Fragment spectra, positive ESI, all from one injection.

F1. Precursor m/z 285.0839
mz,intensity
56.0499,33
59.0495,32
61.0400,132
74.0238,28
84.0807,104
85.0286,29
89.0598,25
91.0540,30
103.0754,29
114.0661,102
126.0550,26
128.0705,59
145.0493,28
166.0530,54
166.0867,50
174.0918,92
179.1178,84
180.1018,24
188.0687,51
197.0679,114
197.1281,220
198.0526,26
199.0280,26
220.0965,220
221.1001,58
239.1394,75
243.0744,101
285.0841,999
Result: Likely metal adduct ion. RT = 2.0 min

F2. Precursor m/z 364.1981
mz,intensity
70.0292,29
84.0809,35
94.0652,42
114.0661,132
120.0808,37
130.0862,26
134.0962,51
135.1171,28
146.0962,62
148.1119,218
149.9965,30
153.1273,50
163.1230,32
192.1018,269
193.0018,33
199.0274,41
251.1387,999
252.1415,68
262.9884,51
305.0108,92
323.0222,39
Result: Best ion formula, uncertain: C16H30NO8+. This scan alone may not settle the call. RT = 2.0 min

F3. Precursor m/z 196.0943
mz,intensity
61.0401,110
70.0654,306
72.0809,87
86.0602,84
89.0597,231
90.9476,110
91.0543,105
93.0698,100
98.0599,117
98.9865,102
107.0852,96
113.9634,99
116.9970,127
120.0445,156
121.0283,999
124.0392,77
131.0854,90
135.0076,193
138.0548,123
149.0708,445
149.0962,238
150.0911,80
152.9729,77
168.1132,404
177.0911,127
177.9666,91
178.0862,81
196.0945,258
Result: Composition C8H15NNaO3+; not identified further. This ion alone may not settle the call. RT = 2.1 min

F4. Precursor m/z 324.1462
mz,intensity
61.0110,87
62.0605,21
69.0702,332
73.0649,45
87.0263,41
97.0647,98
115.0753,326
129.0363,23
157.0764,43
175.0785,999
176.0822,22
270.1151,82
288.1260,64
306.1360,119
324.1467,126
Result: Precursor loses H2O to 306.1360. Low-mass fragments fit 115.0753 C6H11O2+, 97.0647 C6H9O+, 69.0702 C5H9+. Ranked ion formulas (unconfirmed): C13H26NO6S+ (83% of fragment height). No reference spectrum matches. RT = 2.1 min

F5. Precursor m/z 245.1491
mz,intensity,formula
61.0400,75,
70.0654,29,
71.0858,35,
81.0699,165,C6H9+
83.0604,100,C4H7N2+
84.0444,226,C4H6NO+
84.0809,41,C5H10N+
84.9596,76,
85.0285,76,C4H5O2+
86.0965,62,C5H12N+
96.0443,125,C5H6NO+
99.0805,39,
101.0708,70,C4H9N2O+
103.0541,97,C8H7+
107.0491,71,C7H7O+
116.1069,113,C6H14NO+
116.9970,43,
129.0657,307,C5H9N2O2+
130.0498,999,C5H8NO3+
131.0486,115,C9H7O+
144.9919,140,
147.0762,333,C5H11N2O3+
157.0760,322,C10H9N2+
158.0605,124,
163.0025,433,
175.0867,66,C10H11N2O+
181.0126,51,
199.0864,72,
Result: Tentatively isocaproylglutamine, CC(C)CCC(=O)NC(CCC(N)=O)C(=O)O (C11H20N2O4, [M+H]+). Class: Carboxylic acids and derivatives. RT = 2.1 min.
Chance of each structure for C11H20N2O4 [M+H]+: isocaproylglutamine, CC(C)CCC(=O)NC(CCC(N)=O)C(=O)O, p=61%; hexanoylglutamine, CCCCCC(=O)NC(CCC(N)=O)C(=O)O, p=17%; none of these, p=22%

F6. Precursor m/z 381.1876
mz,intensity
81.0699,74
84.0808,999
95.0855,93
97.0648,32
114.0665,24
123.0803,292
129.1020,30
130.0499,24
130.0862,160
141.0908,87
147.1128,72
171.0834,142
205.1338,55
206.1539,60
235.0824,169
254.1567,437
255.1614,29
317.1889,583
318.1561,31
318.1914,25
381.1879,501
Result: Low-mass fragments fit 147.1128 C6H15N2O2+, 141.0908 C8H13O2+, 130.0862 C6H12NO2+, 123.0803 C8H11O+, 95.0855 C7H11+, 84.0808 C5H10N+, 81.0699 C6H9+. Possible markers: 84.0808 (lysine or pipecolate immonium). Ranked ion formulas (unconfirmed): C16H33N2O4S2+ (95% of fragment height). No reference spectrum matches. RT = 2.1 min

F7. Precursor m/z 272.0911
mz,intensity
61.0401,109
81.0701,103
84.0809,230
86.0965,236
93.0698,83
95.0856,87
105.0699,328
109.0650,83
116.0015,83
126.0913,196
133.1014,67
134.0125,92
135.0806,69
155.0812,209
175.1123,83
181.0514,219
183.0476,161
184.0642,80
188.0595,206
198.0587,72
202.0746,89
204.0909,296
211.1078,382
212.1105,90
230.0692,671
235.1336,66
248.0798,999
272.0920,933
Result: Best ion formula, uncertain: C10H19NNaO4S+. This ion alone may not settle the call. Some main peaks are unassigned, so the spectrum may be mixed. RT = 2.1 min

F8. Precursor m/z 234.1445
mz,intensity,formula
61.0401,115,
69.0703,72,C5H9+
84.0445,57,C4H6NO+
86.0964,549,C5H12N+
88.0392,22,
91.0543,32,
105.0334,157,C7H5O+
105.0698,30,
121.0647,58,C8H9O+
128.1069,999,C7H14NO+
130.0502,22,
132.1017,235,C6H14NO2+
135.0803,20,
156.1018,137,C8H14NO2+
174.1123,159,C8H16NO3+
Result: Best ion formula, uncertain: C9H20N3O4+. Class: Carboxylic acids and derivatives. RT = 2.1 min

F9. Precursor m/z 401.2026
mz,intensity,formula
61.0400,90,
70.0655,94,C4H8N+
86.0965,999,C5H12N+
114.0661,94,C4H8N3O+
116.0705,534,C5H10NO2+
119.0490,22,
124.0392,40,C6H6NO2+
145.0605,45,C5H9N2O3+
147.0439,535,C9H7O2+
173.0559,46,C6H9N2O4+
180.1011,25,
225.1080,114,C7H17N2O6+
241.1180,42,C11H17N2O4+
258.1451,90,C11H20N3O4+
279.0491,125,
286.1385,60,C12H20N3O5+
Result: C17H29N4O7+; most likely C17H28N4O7 as [M+H]+. No structure assigned. RT = 2.1 min

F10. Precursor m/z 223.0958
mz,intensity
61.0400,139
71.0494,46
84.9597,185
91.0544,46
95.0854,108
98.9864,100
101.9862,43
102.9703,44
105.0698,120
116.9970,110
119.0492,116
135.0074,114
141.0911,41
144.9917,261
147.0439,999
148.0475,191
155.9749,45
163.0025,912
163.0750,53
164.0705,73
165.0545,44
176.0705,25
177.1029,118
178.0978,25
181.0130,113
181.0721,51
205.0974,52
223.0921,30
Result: Best ion formula, uncertain: C12H15O4+. This scan alone may not settle the call. Some main peaks are unassigned, so the spectrum may be mixed. RT = 2.1 min

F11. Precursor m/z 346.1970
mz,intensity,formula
60.0812,61,C3H10N+
72.0810,505,C4H10N+
74.0237,25,
79.0543,20,
81.0699,20,
85.0284,249,C4H5O2+
86.0964,253,C5H12N+
107.0855,70,C8H11+
116.0703,35,
121.1010,62,C9H13+
128.0704,31,
132.1018,104,C6H14NO2+
141.1021,132,C7H13N2O+
149.0961,59,C10H13O+
167.1064,41,C10H15O2+
169.0973,42,C8H13N2O2+
170.0808,56,C8H12NO3+
181.0171,27,
187.1076,999,C8H15N2O3+
188.1111,46,
199.0278,56,
201.1231,204,C9H17N2O3+
202.1260,25,
215.1026,177,C9H15N2O4+
262.9894,57,
305.0097,40,
Result: Tentatively Asp-Val-Leu, CC(C)CC(NC(=O)C(NC(=O)C(N)CC(=O)O)C(C)C)C(=O)O or a related isomer (C15H27N3O6, [M+H]+). RT = 2.1 min

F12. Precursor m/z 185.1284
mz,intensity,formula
70.0653,36,
84.9597,280,
86.0962,28,
93.0698,30,
98.0600,78,C5H8NO+
98.9866,52,
100.0756,63,C5H10NO+
102.9702,86,
107.0855,64,C8H11+
116.9970,90,
119.9966,30,
120.9809,48,
121.1011,42,
125.1072,260,C7H13N2+
126.0552,28,
126.0912,999,C7H12NO+
127.0950,30,
135.0076,153,
138.0912,111,C8H12NO+
143.1179,134,C7H15N2O+
144.9920,57,
149.0960,36,
163.0025,205,
168.0804,39,
168.1013,28,
181.0131,34,
183.0466,28,
185.1281,205,precursor
Result: C9H17N2O2+; most likely C9H16N2O2 as [M+H]+. No structure assigned. RT = 2.1 min.
Chance of each structure for C9H16N2O2 [M+H]+: N-[3-(2-oxopyrrolidin-1-yl)propyl]acetamide, CC(=O)NCCCN1CCCC1=O, p=46%; none of these, p=54%

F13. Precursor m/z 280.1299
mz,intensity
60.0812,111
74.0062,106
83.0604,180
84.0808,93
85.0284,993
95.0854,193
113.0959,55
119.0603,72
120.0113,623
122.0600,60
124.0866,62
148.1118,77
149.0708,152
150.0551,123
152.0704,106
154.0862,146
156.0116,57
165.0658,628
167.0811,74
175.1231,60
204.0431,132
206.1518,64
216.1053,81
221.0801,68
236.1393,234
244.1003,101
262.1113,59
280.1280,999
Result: Precursor loses CO2 to 236.1393. Low-mass fragments fit 154.0862 C8H12NO2+, 152.0704 C8H10NO2+, 148.1118 C10H14N+, 124.0866 C6H10N3+, 122.0600 C7H8NO+, 119.0603 C7H7N2+, 113.0959 C7H13O+, 95.0854 C7H11+, 85.0284 C4H5O2+, 84.0808 C5H10N+, 83.0604 C4H7N2+, 60.0812 C3H10N+. Possible markers: 85.0284 (the acylcarnitine marker). Formula: undetermined. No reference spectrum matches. RT = 2.1 min

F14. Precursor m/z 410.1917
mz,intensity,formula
61.0402,36,
69.0701,28,
86.0964,500,C5H12N+
88.0391,21,
100.0756,163,C5H10NO+
114.0661,28,
133.0609,34,
136.0756,123,C8H10NO+
141.1022,29,
142.0859,20,
155.1175,76,C8H15N2O+
156.1017,35,
165.0548,77,C9H9O3+
169.1334,126,C9H17N2O+
175.0962,29,
182.0810,142,C9H12NO3+
183.1125,23,
184.0963,44,C9H14NO3+
185.0918,33,
199.0963,33,
201.1232,999,C9H17N2O3+
202.1271,43,
229.1182,105,C10H17N2O4+
393.2397,40,
Result: Tentatively Asp-Ile-Tyr, CCC(C)C(NC(=O)C(N)CC(=O)O)C(=O)NC(Cc1ccc(O)cc1)C(=O)O or a related isomer (C19H27N3O7, [M+H]+). Class: Polypeptides. RT = 2.2 min.
Chance of each structure for C19H27N3O7 [M+H]+: Asp-Ile-Tyr, CCC(C)C(NC(=O)C(N)CC(=O)O)C(=O)NC(Cc1ccc(O)cc1)C(=O)O, p=32%; Asp-Leu-Tyr, CC(C)CC(NC(=O)C(N)CC(=O)O)C(=O)NC(Cc1ccc(O)cc1)C(=O)O, p=8%; none of these, p=60%

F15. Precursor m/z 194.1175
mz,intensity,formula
58.0656,180,C3H8N+
61.0401,82,
70.0653,88,C4H8N+
89.0597,69,
89.9634,48,
91.0541,46,C7H7+
98.0599,61,C5H8NO+
98.9863,98,
107.0489,49,C7H7O+
116.9971,130,
120.0442,52,C7H6NO+
133.1009,77,C10H13+
134.0961,104,C9H12N+
135.0077,181,
135.0439,575,C8H7O2+
135.1166,42,C10H15+
137.0710,44,
147.0800,53,C10H11O+
152.9737,84,
153.0655,42,
166.0854,42,C9H12NO2+
167.1177,57,
170.9429,90,
170.9844,88,
176.1068,45,C11H14NO+
177.0292,60,
177.0535,63,
194.1171,999,precursor
Result: C11H16NO2+; most likely C11H15NO2 as [M+H]+. No structure assigned. RT = 2.2 min

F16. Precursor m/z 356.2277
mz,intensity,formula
61.0400,25,
73.0286,48,C3H5O2+
84.0810,23,
89.0597,27,
92.9818,23,
99.0440,999,C5H7O2+
100.9812,22,
103.0390,101,C4H7O3+
107.0579,21,
114.0662,202,
117.0545,97,C5H9O3+
121.0646,45,C8H9O+
139.0396,29,
151.8427,23,
161.0811,34,
179.0676,31,
179.1162,28,
180.1024,113,C10H14NO2+
181.0842,28,
297.0550,28,
311.1688,45,C13H27O8+
314.0805,48,
Result: Best ion formula, uncertain: C15H34NO8+. RT = 2.2 min

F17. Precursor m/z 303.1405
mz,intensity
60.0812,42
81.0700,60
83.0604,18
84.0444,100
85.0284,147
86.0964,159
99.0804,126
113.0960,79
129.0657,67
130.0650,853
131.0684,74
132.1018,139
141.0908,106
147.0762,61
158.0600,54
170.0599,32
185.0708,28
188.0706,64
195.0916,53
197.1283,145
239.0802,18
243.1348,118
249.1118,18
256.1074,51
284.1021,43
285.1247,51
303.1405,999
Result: Low-mass fragments fit 141.0908 C8H13O2+, 113.0960 C7H13O+, 99.0804 C6H11O+, 86.0964 C5H12N+, 85.0284 C4H5O2+, 84.0444 C4H6NO+, 81.0700 C6H9+. Possible markers: 86.0964 (leucine or isoleucine immonium), 85.0284 (the acylcarnitine marker). Formula: undetermined. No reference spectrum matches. RT = 2.2 min

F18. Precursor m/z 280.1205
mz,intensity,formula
60.0811,39,
74.0061,113,C2H4NS+
84.0808,52,C5H10N+
85.0284,308,C4H5O2+
88.0392,44,C3H6NO2+
89.0597,87,C4H9O2+
95.0855,229,C7H11+
108.0442,56,C6H6NO+
113.0596,50,C6H9O2+
113.0959,39,
120.0113,999,C3H6NO2S+
123.0804,59,C8H11O+
124.0869,120,
127.0576,36,
132.0112,44,C4H6NO2S+
141.0910,47,C8H13O2+
148.1122,47,C10H14N+
155.1180,38,
156.0112,93,
175.1229,40,
204.0437,211,
216.1054,116,C10H18NO2S+
217.0896,54,C10H17O3S+
244.0999,214,C11H18NO3S+
245.0835,44,C11H17O4S+
262.1109,126,C11H20NO4S+
263.0932,64,
280.1223,62,precursor
Result: C11H22NO5S+; most likely C11H21NO5S as [M+H]+. No structure assigned. Class: Carboxylic acids and derivatives. RT = 2.2 min.
Chance of each structure for C11H21NO5S [M+H]+: CCCCCC(O)C(SCC(N)C(=O)O)C(=O)O (in silico), p=15%; none of these, p=85%

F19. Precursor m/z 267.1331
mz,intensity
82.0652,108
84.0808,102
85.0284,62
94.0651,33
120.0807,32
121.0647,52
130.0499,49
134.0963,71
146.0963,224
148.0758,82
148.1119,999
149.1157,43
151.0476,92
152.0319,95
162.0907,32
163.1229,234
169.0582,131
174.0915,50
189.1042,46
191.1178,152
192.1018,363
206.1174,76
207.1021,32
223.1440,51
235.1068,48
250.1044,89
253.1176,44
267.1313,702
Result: Precursor loses C2H5NO2 to 192.1018. Ranked ion formulas (unconfirmed): C13H19N2O4+ (82% of fragment height). If right, neutral C13H18N2O4, [M+H]+. Assuming C13H19N2O4+: fragments: 253.1176 C12H17N2O4+, 235.1068 C12H15N2O3+, 223.1440 C12H19N2O2+, 206.1174 C12H16NO2+, 192.1018 C11H14NO2+, 191.1178 C11H15N2O+, 174.0915 C11H12NO+, 163.1229 C10H15N2+, 148.1119 C10H14N+, 148.0758 C9H10NO+, 146.0963 C10H12N+, 134.0963 C9H12N+, 130.0499 C5H8NO3+, 121.0647 C8H9O+, 85.0284 C4H5O2+, 84.0808 C5H10N+, 82.0652 C5H8N+. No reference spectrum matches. RT = 2.2 min

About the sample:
Organism or sample type: Homo sapiens
Mass spectrometer: Q Exactive
Method: C18 RP-UHPLC, positive mode, Q Exactive
Material: urine
Project: IIN - Seed Urine Data
Accession: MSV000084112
